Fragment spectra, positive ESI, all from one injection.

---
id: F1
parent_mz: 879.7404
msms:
- [67.054, 5.52, "C5H7+"]
- [69.070, 8.97, "C5H9+"]
- [81.070, 27.42, "C6H9+"]
- [83.085, 4.90, "C6H11+"]
- [93.070, 7.55, "C7H9+"]
- [95.085, 27.10, "C7H11+"]
- [107.085, 11.68, "C8H11+"]
- [109.101, 20.98, "C8H13+"]
- [119.085, 5.28, "C9H11+"]
- [121.101, 13.85, "C9H13+"]
- [123.117, 13.04, "C9H15+"]
- [133.101, 6.34, "C10H13+"]
- [135.117, 11.98, "C10H15+"]
- [137.132, 5.78, "C10H17+"]
- [147.117, 7.01, "C11H15+"]
- [149.132, 12.61, "C11H17+"]
- [161.132, 6.83, "C12H17+"]
- [163.148, 6.60, "C12H19+"]
- [175.148, 5.05, "C13H19+"]
- [197.081, 100.00, "C10H13O4+"]
- [231.101, 4.79, "C14H15O3+"]
- [237.111, 5.58, "C13H17O4+"]
Call: Best ion formula, uncertain: C57H99O6+. This ion alone may not settle the call. Observed at 23.7 min. Collision energy 27.5.

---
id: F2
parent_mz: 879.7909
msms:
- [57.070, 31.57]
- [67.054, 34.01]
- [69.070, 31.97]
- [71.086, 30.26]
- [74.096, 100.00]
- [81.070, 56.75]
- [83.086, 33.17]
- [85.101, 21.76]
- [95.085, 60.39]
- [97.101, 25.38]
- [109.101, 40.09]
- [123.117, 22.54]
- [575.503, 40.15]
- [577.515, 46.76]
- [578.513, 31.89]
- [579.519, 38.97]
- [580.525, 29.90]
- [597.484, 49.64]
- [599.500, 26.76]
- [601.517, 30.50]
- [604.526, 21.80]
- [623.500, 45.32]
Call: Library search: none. No confident formula. Small ions: 123.117 C9H15+, 109.101 C8H13+, 97.101 C7H13+, 95.085 C7H11+, 85.101 C6H13+, 83.086 C6H11+, 81.070 C6H9+, 74.096 C4H12N+, 71.086 C5H11+, 69.070 C5H9+, 67.054 C5H7+, 57.070 C4H9+. The spectrum may be mixed. Observed at 24.2 min. Collision energy 27.5.

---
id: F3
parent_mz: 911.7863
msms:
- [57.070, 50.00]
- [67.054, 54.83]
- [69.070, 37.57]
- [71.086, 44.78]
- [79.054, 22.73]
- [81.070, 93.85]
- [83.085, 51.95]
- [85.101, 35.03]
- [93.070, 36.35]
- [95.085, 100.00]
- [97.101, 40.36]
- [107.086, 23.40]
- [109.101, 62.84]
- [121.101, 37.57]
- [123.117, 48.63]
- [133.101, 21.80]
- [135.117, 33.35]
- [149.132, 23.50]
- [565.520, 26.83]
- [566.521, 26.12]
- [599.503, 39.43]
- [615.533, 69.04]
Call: Best ion formula, uncertain: C58H104NO6+. Observed at 24.1 min. Collision energy 27.5.

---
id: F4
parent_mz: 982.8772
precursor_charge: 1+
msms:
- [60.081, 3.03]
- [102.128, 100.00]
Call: Best ion formula, uncertain: C63H116NO6+. Likely class: Glycerolipids. This scan alone may not settle the call. Observed at 24.0 min. Collision energy 27.5.

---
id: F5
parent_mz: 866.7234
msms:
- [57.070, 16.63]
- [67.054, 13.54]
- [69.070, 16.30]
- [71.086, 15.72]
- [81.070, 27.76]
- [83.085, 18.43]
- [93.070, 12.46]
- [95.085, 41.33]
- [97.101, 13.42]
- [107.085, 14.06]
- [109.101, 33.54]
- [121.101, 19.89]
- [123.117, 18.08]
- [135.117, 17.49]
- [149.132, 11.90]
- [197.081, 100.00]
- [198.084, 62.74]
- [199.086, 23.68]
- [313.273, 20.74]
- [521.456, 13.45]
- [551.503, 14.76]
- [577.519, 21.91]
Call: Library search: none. No confident formula. Small ions: 149.132 C11H17+, 135.117 C10H15+, 123.117 C9H15+, 121.101 C9H13+, 109.101 C8H13+, 107.085 C8H11+, 97.101 C7H13+, 95.085 C7H11+, 93.070 C7H9+, 83.085 C6H11+, 81.070 C6H9+, 71.086 C5H11+, 69.070 C5H9+, 67.054 C5H7+, 57.070 C4H9+. The spectrum may be mixed. Observed at 23.6 min. Collision energy 27.5.

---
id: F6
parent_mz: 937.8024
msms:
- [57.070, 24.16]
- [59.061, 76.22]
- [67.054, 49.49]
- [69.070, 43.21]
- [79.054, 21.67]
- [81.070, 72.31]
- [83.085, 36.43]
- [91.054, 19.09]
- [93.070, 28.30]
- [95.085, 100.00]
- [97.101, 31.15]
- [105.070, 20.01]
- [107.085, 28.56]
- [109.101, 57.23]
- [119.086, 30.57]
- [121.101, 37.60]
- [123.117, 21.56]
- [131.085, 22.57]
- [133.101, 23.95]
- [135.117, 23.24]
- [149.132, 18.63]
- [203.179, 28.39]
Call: Best ion formula, uncertain: C60H106NO6+. Observed at 23.9 min. Collision energy 27.5.

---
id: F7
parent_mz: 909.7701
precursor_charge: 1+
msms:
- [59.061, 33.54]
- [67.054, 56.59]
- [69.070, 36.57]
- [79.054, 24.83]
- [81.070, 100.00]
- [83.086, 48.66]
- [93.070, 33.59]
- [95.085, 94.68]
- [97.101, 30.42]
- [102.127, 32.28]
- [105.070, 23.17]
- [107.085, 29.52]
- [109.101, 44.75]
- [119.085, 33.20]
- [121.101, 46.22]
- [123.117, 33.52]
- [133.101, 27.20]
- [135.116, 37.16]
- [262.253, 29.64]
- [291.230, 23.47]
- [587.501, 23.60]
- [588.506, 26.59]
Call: The ion is C58H102NO6+. Likely class: Glycerolipids. The selected precursor is its M+1 isotope peak. Observed at 23.7 min. Collision energy 27.5.

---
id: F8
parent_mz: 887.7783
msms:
- [59.061, 100.00, "C2H7N2+"]
- [60.081, 5.89, "C3H10N+"]
- [81.070, 2.12]
- [88.112, 2.48]
Call: Best ion formula, uncertain: C55H103N2O6+. This ion alone may not settle the call. Observed at 23.9 min. Collision energy 27.5.

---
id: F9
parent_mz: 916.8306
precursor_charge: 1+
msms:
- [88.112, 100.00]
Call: Best ion formula, uncertain: C58H110NO6+. Likely class: Glycerolipids. Observed at 23.9 min. Collision energy 27.5.

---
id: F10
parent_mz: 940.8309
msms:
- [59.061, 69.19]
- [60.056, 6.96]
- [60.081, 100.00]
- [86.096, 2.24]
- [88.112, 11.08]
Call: Best ion formula, uncertain: C60H110NO6+. Observed at 24.0 min. Collision energy 27.5.

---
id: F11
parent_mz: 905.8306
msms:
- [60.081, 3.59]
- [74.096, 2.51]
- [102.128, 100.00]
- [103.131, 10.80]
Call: Best ion formula, uncertain: C57H110NO6+. The selected precursor is its M+1 isotope peak. Observed at 23.9 min. Collision energy 27.5.

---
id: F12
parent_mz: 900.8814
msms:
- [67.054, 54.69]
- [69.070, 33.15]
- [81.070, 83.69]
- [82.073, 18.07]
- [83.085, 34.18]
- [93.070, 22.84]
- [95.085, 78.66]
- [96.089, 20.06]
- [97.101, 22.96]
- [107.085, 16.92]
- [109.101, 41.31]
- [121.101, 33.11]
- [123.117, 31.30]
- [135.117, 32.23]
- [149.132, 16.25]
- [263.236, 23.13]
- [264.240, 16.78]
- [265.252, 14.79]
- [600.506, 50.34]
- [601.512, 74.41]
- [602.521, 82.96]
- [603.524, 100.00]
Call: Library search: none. No confident formula. Small ions: 149.132 C11H17+, 135.117 C10H15+, 123.117 C9H15+, 121.101 C9H13+, 109.101 C8H13+, 107.085 C8H11+, 97.101 C7H13+, 95.085 C7H11+, 93.070 C7H9+, 83.085 C6H11+, 81.070 C6H9+, 69.070 C5H9+, 67.054 C5H7+. The spectrum may be mixed. Observed at 24.0 min. Collision energy 27.5.

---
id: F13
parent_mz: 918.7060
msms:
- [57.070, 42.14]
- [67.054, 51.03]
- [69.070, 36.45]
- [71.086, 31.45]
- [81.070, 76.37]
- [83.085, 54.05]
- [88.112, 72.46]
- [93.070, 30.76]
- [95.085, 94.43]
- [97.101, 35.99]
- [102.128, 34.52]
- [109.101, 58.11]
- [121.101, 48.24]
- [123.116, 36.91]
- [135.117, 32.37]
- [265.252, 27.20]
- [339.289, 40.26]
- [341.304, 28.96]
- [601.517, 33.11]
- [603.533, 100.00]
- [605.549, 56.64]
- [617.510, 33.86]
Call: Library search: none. No confident formula. Small ions: 135.117 C10H15+, 123.116 C9H15+, 121.101 C9H13+, 109.101 C8H13+, 102.128 C6H16N+, 97.101 C7H13+, 95.085 C7H11+, 93.070 C7H9+, 88.112 C5H14N+, 83.085 C6H11+, 81.070 C6H9+, 71.086 C5H11+, 69.070 C5H9+, 67.054 C5H7+, 57.070 C4H9+. The spectrum may be mixed. Observed at 23.7 min. Collision energy 27.5.

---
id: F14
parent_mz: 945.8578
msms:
- [67.054, 2.18]
- [81.070, 3.02]
- [88.112, 100.00, "C5H14N+"]
- [89.115, 22.66]
- [90.055, 2.51]
- [90.091, 2.49]
- [95.085, 3.65]
- [102.128, 22.64, "C6H16N+"]
- [109.101, 2.00]
Call: Best ion formula, uncertain: C59H113N2O6+. This ion alone may not settle the call. Observed at 24.0 min. Collision energy 27.5.

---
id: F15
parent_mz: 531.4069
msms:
- [57.070, 24.82, "C4H9+"]
- [69.070, 6.18, "C5H9+"]
- [71.086, 24.87, "C5H11+"]
- [73.028, 21.17, "C3H5O2+"]
- [77.005, 2.65]
- [83.085, 3.51]
- [85.101, 19.27, "C6H13+"]
- [97.101, 7.55, "C7H13+"]
- [99.117, 3.34]
- [105.000, 100.00, "C3H5O2S+"]
- [111.117, 5.67, "C8H15+"]
- [123.011, 11.36, "C3H7O3S+"]
- [271.312, 3.14]
- [345.209, 3.33]
Call: Likely CCCCCCCCCCCCOC(=O)CCSCCC(=O)OCCCCCCC(O)CCCCC or a close isomer (C30H58O5S, [M+H]+). Likely class: Carboxylic acids and derivatives. Observed at 24.0 min. Collision energy 27.5.
Possible structures for C30H58O5S [M+H]+ (probability): Didodecyl 3,3'-sulphinylbispropionate, CCCCCCCCCCCCOC(=O)CC[S+]([O-])CCC(=O)OCCCCCCCCCCCC, p=0.30; CCCCCCCCCCCCOC(=O)CCSCCC(=O)OCCCCCCC(O)CCCCC, p=0.05; CCCCCCCCCCCCOC(=O)CCSCC(O)C(=O)OCCCCCCCCCCCC, p=0.04; CC(C)CCCCCCCCCOC(=O)CC[S+]([O-])CCC(=O)OCCCCCCCCCC(C)C (in silico), p=0.03; CCCCCCCCCCCCOC(=O)CCSCCC(=O)OCCCCCCCCCCCCO (in silico), p=0.03; none of these, p=0.55

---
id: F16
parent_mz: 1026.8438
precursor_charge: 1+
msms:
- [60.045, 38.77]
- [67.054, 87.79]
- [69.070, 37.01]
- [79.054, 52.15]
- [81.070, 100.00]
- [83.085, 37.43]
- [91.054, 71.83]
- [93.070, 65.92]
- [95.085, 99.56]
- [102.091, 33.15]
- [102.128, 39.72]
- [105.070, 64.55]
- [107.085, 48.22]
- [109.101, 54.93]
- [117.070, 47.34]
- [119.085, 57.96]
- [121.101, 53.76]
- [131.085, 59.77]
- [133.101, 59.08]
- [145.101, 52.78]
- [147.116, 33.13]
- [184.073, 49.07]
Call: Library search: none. No confident formula. Small ions: 147.116 C11H15+, 145.101 C11H13+, 133.101 C10H13+, 131.085 C10H11+, 121.101 C9H13+, 119.085 C9H11+, 117.070 C9H9+, 109.101 C8H13+, 107.085 C8H11+, 105.070 C8H9+, 102.128 C6H16N+, 102.091 C5H12NO+, 95.085 C7H11+, 93.070 C7H9+, 91.054 C7H7+, 83.085 C6H11+, 81.070 C6H9+, 79.054 C6H7+, 69.070 C5H9+, 67.054 C5H7+, 60.045 C2H6NO+. Often a marker: 91.054 (benzyl or tropylium); isomers are possible. Observed at 24.1 min. Collision energy 27.5.

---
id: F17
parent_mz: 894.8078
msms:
- [57.070, 27.98, "C4H9+"]
- [67.054, 64.99, "C5H7+"]
- [69.070, 31.05, "C5H9+"]
- [79.054, 28.32, "C6H7+"]
- [81.070, 100.00, "C6H9+"]
- [83.085, 38.89, "C6H11+"]
- [93.070, 39.09, "C7H9+"]
- [95.085, 95.56, "C7H11+"]
- [97.101, 26.15, "C7H13+"]
- [107.085, 31.59, "C8H11+"]
- [109.101, 65.23, "C8H13+"]
- [121.101, 47.05, "C9H13+"]
- [123.117, 38.67, "C9H15+"]
- [133.101, 27.37, "C10H13+"]
- [135.117, 35.42, "C10H15+"]
- [149.132, 24.23, "C11H17+"]
- [263.236, 27.83, "C18H31O+"]
- [575.500, 33.52]
- [577.518, 28.96, "C37H69O4+"]
- [579.531, 27.56]
- [597.487, 74.76]
- [599.503, 48.58]
Call: Ion C55H108NO7+, likely [M+NH4]+ of C55H104O7; structure open. Likely class: Glycerolipids. This scan alone may not settle the call. The spectrum may be mixed. Observed at 23.4 min. Collision energy 27.5.

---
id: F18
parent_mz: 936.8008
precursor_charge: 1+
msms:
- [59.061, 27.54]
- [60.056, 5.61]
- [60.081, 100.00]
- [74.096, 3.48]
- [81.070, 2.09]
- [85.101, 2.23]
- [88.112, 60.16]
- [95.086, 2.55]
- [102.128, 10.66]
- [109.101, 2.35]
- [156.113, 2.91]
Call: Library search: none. No confident formula. Small ions: 102.128 C6H16N+, 88.112 C5H14N+, 60.081 C3H10N+, 59.061 C2H7N2+. Observed at 23.5 min. Collision energy 27.5.

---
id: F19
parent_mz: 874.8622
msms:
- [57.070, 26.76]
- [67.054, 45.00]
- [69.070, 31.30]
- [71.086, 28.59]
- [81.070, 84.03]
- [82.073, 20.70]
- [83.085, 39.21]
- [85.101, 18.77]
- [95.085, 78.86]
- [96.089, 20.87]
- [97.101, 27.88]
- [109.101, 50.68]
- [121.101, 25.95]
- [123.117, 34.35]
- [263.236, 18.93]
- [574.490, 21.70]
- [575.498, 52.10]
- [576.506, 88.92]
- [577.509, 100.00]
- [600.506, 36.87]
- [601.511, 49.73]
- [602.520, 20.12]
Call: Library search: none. No confident formula. Small ions: 123.117 C9H15+, 121.101 C9H13+, 109.101 C8H13+, 97.101 C7H13+, 95.085 C7H11+, 85.101 C6H13+, 83.085 C6H11+, 81.070 C6H9+, 71.086 C5H11+, 69.070 C5H9+, 67.054 C5H7+, 57.070 C4H9+. The spectrum may be mixed. Observed at 24.0 min. Collision energy 27.5.

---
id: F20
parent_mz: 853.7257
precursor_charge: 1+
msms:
- [57.070, 43.46, "C4H9+"]
- [59.061, 86.72]
- [67.054, 55.13, "C5H7+"]
- [69.070, 64.40, "C5H9+"]
- [71.086, 28.93, "C5H11+"]
- [81.070, 86.23, "C6H9+"]
- [83.085, 54.35, "C6H11+"]
- [85.101, 28.39, "C6H13+"]
- [93.070, 28.86, "C7H9+"]
- [95.085, 100.00, "C7H11+"]
- [97.101, 45.53, "C7H13+"]
- [102.128, 85.01]
- [109.101, 66.75, "C8H13+"]
- [121.101, 52.05, "C9H13+"]
- [123.116, 44.87, "C9H15+"]
- [135.117, 38.43, "C10H15+"]
- [137.132, 29.74, "C10H17+"]
- [149.132, 29.52, "C11H17+"]
- [261.221, 54.54, "C18H29O+"]
- [571.471, 30.69, "C37H63O4+"]
- [599.500, 59.13]
- [853.721, 43.26, "precursor"]
Call: Ion C53H98NaO6+, likely [M+Na]+ of C53H98O6; structure open. Likely class: Glycerolipids. Observed at 23.7 min. Collision energy 27.5.

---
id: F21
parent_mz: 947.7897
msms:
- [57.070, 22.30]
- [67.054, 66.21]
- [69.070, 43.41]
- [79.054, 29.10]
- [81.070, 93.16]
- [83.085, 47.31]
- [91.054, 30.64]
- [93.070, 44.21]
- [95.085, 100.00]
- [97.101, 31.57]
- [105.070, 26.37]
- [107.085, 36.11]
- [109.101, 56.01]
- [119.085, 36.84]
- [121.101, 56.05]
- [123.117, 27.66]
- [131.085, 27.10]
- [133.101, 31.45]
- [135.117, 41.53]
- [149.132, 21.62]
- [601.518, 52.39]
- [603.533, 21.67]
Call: Best ion formula, uncertain: C61H104NO6+. Observed at 23.9 min. Collision energy 27.5.

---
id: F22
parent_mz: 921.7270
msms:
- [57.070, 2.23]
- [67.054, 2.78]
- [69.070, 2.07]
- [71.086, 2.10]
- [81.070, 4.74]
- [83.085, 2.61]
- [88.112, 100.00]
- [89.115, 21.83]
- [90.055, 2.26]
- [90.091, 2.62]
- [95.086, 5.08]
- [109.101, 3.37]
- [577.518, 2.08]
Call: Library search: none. No confident formula. Small ions: 95.086 C7H11+, 88.112 C5H14N+. Observed at 24.2 min. Collision energy 27.5.

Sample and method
MS platform: Thermo Q Exactive Orbitrap
Method: positive mode
Run type: pooled QC
Sample: treatment: High Fat Diet; genotype: CHCHD10 S55L Het; sample source: Heart; chromatography: Reversed phase; Imtakt Cadenza CD-C18 (150 x 2.1mm, 3um)
Data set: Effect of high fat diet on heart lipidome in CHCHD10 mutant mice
